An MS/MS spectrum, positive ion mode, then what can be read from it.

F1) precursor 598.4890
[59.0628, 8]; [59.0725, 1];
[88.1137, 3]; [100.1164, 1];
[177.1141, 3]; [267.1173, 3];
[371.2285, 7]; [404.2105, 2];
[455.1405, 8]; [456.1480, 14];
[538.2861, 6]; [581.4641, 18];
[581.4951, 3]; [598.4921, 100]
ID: Ion formula probably C31H68NO9+. A better scan would help confirm this. Eluted at 3.0 min.

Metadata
Sample origin: Ovis aries
This injection: material: plasma; dose: low; treatment: gestational BPA
Title: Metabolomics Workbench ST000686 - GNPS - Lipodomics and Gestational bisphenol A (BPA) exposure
